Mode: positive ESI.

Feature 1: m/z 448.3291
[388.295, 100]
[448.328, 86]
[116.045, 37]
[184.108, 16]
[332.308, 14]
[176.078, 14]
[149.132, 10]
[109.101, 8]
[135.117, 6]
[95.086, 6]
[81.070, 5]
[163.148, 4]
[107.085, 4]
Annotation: Small ions: 149.132 C11H17+, 135.117 C10H15+, 109.101 C8H13+, 95.086 C7H11+. RT 279 s.

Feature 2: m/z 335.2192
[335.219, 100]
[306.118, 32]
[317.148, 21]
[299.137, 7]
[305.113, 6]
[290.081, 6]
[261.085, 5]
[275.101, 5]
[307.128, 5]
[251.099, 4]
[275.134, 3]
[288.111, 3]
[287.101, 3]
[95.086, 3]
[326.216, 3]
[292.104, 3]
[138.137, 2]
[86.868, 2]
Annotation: The ion is C18H32NaO4+. Another ion of the same compound would help confirm this. RT 283 s.

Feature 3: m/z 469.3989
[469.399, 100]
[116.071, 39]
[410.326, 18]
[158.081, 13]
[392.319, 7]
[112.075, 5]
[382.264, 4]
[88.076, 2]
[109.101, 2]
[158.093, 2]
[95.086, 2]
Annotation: Candidate ion formulas, none certain: C27H53N2O4+ 0.56. If right, neutral C27H52N2O4, [M+H]+. If C27H53N2O4+: fragment formulas: 410.326 C24H44NO4+, 158.081 C7H12NO3+, 116.071 C5H10NO2+, 112.075 C6H10NO+, 109.101 C8H13+, 95.086 C7H11+, 88.076 C4H10NO+. Mass differences fit C3H9N to 410.326. RT 284 s.

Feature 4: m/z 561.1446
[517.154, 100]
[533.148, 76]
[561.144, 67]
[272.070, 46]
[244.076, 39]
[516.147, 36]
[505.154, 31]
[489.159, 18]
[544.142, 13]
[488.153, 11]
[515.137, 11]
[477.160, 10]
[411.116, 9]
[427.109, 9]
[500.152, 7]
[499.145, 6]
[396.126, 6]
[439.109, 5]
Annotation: Candidate ion formulas, none certain: C36H21N2O5+ 0.27. Mass differences fit CO to 533.148, CO2 to 517.154. RT 285 s.

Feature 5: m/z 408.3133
[136.062, 100] "C5H6N5+"
[149.132, 24] "C11H17+"
[163.148, 20] "C12H19+"
[109.101, 17] "C8H13+"
[363.306, 15]
[95.086, 13] "C7H11+"
[140.068, 12]
[81.070, 11] "C6H9+"
[135.117, 11] "C10H15+"
[205.196, 11] "C15H25+"
[191.179, 9] "C14H23+"
[273.258, 6] "C20H33+ (loss of C5H5N5)"
[123.117, 6] "C9H15+"
[121.102, 5] "C9H13+"
[217.194, 5] "C16H25+ (loss of C9H13N5)"
[246.833, 5]
[289.140, 4]
Annotation: Likely formula C25H37N5 ([M+H]+, ion C25H38N5+). Confidence 0.84. RT 287 s.
Possible structures for C25H37N5 [M+H]+ (probability): C=C1CCC2C(C)(C)CCCC2(C)C1CCC(C)=CCn1cnc2ncnc(N)c21 (in silico), p=0.07 | CC(C)=CCCC(C)=CCCC(C)=CCCC(C)=CCn1cnc2ncnc(N)c21, p=0.05 | CC(=CCn1cnc2ncnc(N)c21)CCC1(C)C(C)CCC2(C)C(C)=CCCC21 (in silico), p=0.04 | CC(=CCn1cnc2ncnc(N)c21)CCC1(C)C2=CCCC(C)(C)C2CCC1C (in silico), p=0.03 | something else, p=0.81

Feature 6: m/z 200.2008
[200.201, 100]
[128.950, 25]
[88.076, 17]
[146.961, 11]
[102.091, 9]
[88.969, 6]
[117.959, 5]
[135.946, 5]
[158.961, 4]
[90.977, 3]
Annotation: The ion is C12H26NO+. RT 288 s.

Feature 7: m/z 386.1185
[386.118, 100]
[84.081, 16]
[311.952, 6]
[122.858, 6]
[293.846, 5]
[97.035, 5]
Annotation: The ion is C22H21NNaO2S+. Another ion of the same compound would help confirm this. RT 291 s.

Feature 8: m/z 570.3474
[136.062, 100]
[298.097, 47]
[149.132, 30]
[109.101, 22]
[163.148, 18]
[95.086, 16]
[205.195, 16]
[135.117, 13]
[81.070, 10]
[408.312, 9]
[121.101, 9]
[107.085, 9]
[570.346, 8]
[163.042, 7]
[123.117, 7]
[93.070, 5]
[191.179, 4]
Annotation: Small ions: 163.148 C12H19+, 149.132 C11H17+, 136.062 C5H6N5+, 135.117 C10H15+, 123.117 C9H15+, 121.101 C9H13+, 109.101 C8H13+, 107.085 C8H11+, 95.086 C7H11+, 93.070 C7H9+, 81.070 C6H9+. Possible markers: 136.062 (protonated adenine). RT 294 s.

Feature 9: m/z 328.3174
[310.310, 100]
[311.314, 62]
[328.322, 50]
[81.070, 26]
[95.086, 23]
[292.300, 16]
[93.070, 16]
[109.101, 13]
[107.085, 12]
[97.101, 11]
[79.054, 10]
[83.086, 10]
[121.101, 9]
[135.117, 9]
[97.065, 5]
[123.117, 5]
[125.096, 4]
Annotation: Small ions: 121.101 C9H13+, 109.101 C8H13+, 107.085 C8H11+, 97.101 C7H13+, 95.086 C7H11+, 93.070 C7H9+, 83.086 C6H11+, 81.070 C6H9+, 79.054 C6H7+. RT 294 s.

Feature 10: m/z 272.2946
[254.284, 100] "C17H36N+ (loss of H2O)"
[272.294, 15] "C17H38NO+ (precursor)"
[83.086, 11] "C6H11+ (loss of C11H27NO)"
[97.101, 5] "C7H13+ (loss of C10H25NO)"
[195.138, 5]
Annotation: A weak lead: SPB 17:0;O, C17H37NO, [M+H]+. Confidence 0.78. RT 295 s.

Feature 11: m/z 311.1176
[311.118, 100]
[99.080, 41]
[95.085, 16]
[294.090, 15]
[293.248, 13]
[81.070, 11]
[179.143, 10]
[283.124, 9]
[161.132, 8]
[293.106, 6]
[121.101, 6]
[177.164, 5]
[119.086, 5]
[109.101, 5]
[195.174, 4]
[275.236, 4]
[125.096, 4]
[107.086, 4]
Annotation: Candidate ion formulas, none certain: C13H19N4O3S+ 0.45. Mass differences fit H2O to 293.106. Small ions: 121.101 C9H13+, 119.086 C9H11+, 109.101 C8H13+, 107.086 C8H11+, 99.080 C6H11O+, 95.085 C7H11+, 81.070 C6H9+. RT 296 s.

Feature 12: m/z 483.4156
[483.416, 100] "C28H55N2O4+ (precursor)"
[116.071, 40] "C5H10NO2+"
[424.342, 20] "C25H46NO4+ (loss of C3H9N)"
[158.081, 15] "C7H12NO3+"
[406.332, 8] "C25H44NO3+ (loss of C3H11NO)"
[112.076, 5] "C6H10NO+"
[88.076, 3] "C4H10NO+"
[95.085, 3] "C7H11+"
[81.070, 2] "C6H9+"
[114.055, 2] "C5H8NO2+"
[109.101, 2] "C8H13+"
Annotation: Tentative composition C28H55N2O4+. Likely class: Carboxylic acids and derivatives. Confidence 0.70. RT 297 s.

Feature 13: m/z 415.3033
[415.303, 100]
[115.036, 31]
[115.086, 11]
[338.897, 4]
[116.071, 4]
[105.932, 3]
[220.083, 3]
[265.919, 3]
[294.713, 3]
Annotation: Candidate ion formulas, none certain: C19H39N6O4+ 0.19. Small ions: 116.071 C5H10NO2+, 115.086 C5H11N2O+. RT 303 s.

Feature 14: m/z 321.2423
[321.242, 100] "C20H33O3+ (precursor)"
[179.143, 43] "C12H19O+ (loss of C8H14O2)"
[123.080, 18] "C8H11O+ (loss of C12H22O2)"
[265.180, 18] "C16H25O3+ (loss of C4H8)"
[303.232, 5] "C20H31O2+ (loss of H2O)"
[151.112, 5] "C10H15O+ (loss of C10H18O2)"
[95.085, 4] "C7H11+"
[121.101, 4] "C9H13+"
[81.070, 3] "C6H9+"
[109.065, 3] "C7H9O+"
[107.085, 2] "C8H11+"
[119.085, 2] "C9H11+"
[93.070, 2] "C7H9+"
[137.096, 2] "C9H13O+ (loss of C11H20O2)"
Annotation: A weak lead: FA 20:4;O, C20H32O3, [M+H]+. Confidence 0.52. RT 305 s.

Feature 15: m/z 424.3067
[164.057, 100] "C6H6N5O+"
[152.057, 55] "C5H6N5O+"
[424.307, 46] "C25H38N5O+ (precursor)"
[81.070, 7] "C6H9+"
[95.086, 6] "C7H11+"
[153.041, 4]
[107.085, 4] "C8H11+"
[109.101, 4] "C8H13+"
Annotation: Tentative composition C25H38N5O+. Confidence 0.54. RT 307 s.
Possible structures for C25H37N5O [M+H]+ (probability): C=C1CCCC2C1(C)CCC(C)C2(C)CCC1(C)CCn2cnc3ncnc(c32)N1O, p=0.17 | C=C1CCC2C(C)(C)CCCC2(C)C1CCC(C)=CCn1c(=O)[nH]c2ncnc(N)c21 (in silico), p=0.06 | something else, p=0.77

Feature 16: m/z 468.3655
[381.297, 100] "C21H42NaO4+ (loss of C4H9NO)"
[468.366, 35] "C25H51NNaO5+ (precursor)"
[365.303, 30] "C21H42NaO3+ (loss of C4H9NO2)"
Annotation: Tentative composition C25H51NNaO5+. This scan alone may not settle the call. Confidence 0.70. RT 307 s.

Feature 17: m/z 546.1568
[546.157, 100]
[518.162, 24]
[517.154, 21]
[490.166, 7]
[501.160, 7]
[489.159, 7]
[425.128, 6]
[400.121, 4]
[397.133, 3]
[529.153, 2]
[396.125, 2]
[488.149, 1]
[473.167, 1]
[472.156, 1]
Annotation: Candidate ion formulas, none certain: C21H28N3O14+ 0.11. Mass differences fit CO to 518.162. RT 309 s.

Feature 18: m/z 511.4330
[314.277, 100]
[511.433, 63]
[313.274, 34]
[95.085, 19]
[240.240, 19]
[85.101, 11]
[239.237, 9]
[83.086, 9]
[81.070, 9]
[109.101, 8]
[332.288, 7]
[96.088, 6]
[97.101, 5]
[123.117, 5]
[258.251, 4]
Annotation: Small ions: 109.101 C8H13+, 95.085 C7H11+, 85.101 C6H13+, 83.086 C6H11+, 81.070 C6H9+. RT 310 s.

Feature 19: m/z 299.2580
[97.101, 100] "C7H13+"
[83.086, 89] "C6H11+"
[95.086, 63] "C7H11+"
[245.226, 58] "C18H29+ (loss of 3 H2O)"
[81.070, 52] "C6H9+"
[111.117, 50] "C8H15+ (loss of C10H20O3)"
[263.237, 47] "C18H31O+ (loss of 2 H2O)"
[109.101, 42] "C8H13+ (loss of C10H22O3)"
[133.101, 37] "C10H13+ (loss of C8H22O3)"
[147.117, 31] "C11H15+ (loss of C7H20O3)"
[119.085, 28] "C9H11+ (loss of C9H24O3)"
[161.132, 28] "C12H17+ (loss of C6H18O3)"
[121.101, 27] "C9H13+ (loss of C9H22O3)"
[175.148, 27]
[123.117, 25] "C9H15+ (loss of C9H20O3)"
[135.117, 23] "C10H15+ (loss of C8H20O3)"
[149.133, 22] "C11H17+ (loss of C7H18O3)"
[163.148, 22] "C12H19+ (loss of C6H16O3)"
Annotation: Likely formula C18H34O3 ([M+H]+, ion C18H35O3+). Confidence 0.80. RT 313 s.
Possible structures for C18H34O3 [M+H]+ (probability): FA 18:1+1O, CCCCCCCCC1OC1CCCCCCCC(=O)O, p=0.15 | 10-Oxooctadecanoic acid, CCCCCCCCC(=O)CCCCCCCCC(=O)O, p=0.05 | 12-Oxooctadecanoic acid, CCCCCCC(=O)CCCCCCCCCCC(=O)O, p=0.04 | something else, p=0.76

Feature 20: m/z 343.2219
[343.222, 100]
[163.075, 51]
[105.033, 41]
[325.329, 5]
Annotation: Candidate ion formulas, none certain: C17H31N2O5+ 0.35. RT 314 s.

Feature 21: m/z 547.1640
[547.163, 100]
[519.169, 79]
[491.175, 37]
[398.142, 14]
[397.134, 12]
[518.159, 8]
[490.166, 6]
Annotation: Candidate ion formulas, none certain: C21H32NaO15+ 0.27. Mass differences fit CO to 519.169. RT 314 s.

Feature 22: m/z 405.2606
[387.251, 100] "C22H36NaO4+ (loss of H2O)"
[377.197, 40]
[405.262, 39] "C22H38NaO5+ (precursor)"
[127.036, 8] "C4H8NaO3+"
[91.867, 6]
Annotation: Likely formula C22H38O5 ([M+Na]+, ion C22H38NaO5+). Confidence 0.70. RT 314 s.
Possible structures for C22H38O5 [M+Na]+ (probability): misoprostol, CCCCC(C)(O)CC=CC1C(O)CC(=O)C1CCCCCCC(=O)OC, p=0.30 | 15(R)-15-methyl Prostaglandin F2-alpha methyl ester, CCCCCC(C)(O)C=CC1C(O)CC(O)C1CC=CCCCC(=O)OC, p=0.05 | something else, p=0.65

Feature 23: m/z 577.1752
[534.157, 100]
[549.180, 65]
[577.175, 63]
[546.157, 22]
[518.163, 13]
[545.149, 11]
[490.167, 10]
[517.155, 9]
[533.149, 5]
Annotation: Candidate ion formulas, none certain: C24H33O16+ 0.78. If right, neutral C24H32O16, [M+H]+. If C24H33O16+: fragment formulas: 549.180 C23H33O15+, 545.149 C23H29O15+, 533.149 C22H29O15+, 517.155 C22H29O14+. Mass differences fit CO to 549.180, CH4O to 545.149. RT 315 s.

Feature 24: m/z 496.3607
[409.292, 100] "C22H42NaO5+ (loss of C4H9NO)"
[496.361, 50] "C26H51NNaO6+ (precursor)"
[393.297, 18] "C22H42NaO4+ (loss of C4H9NO2)"
Annotation: Tentative composition C26H51NNaO6+. This scan alone may not settle the call. Confidence 0.73. RT 318 s.

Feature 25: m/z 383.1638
[383.164, 100] "C26H23O3+ (precursor)"
[91.054, 63] "C7H7+"
[105.070, 51] "C8H9+"
[107.049, 19] "C7H7O+"
[117.070, 11] "C9H9+"
[121.028, 9] "C7H5O2+"
[305.118, 7] "C20H17O3+ (loss of C6H6)"
[105.033, 6] "C7H5O+"
[319.194, 4]
[291.100, 4] "C19H15O3+ (loss of C7H8)"
[155.085, 4] "C12H11+"
[183.081, 3] "C13H11O+"
[221.096, 3] "C16H13O+ (loss of C10H10O2)"
[233.097, 3]
[245.095, 3]
[293.813, 3]
[129.069, 3]
[239.110, 3]
Annotation: Likely formula C26H22O3 ([M+H]+, ion C26H23O3+). Confidence 0.88. RT 319 s.

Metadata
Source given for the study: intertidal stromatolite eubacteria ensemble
Acquired on: Q Exactive
Preparation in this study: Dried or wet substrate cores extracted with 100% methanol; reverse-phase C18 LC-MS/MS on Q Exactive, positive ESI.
Core depth: top
Material: stromatolite substrate core
Method: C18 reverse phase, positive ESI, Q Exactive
Extract: methanol (100%)
Setting: Middle of pool
Time: day 2
Study: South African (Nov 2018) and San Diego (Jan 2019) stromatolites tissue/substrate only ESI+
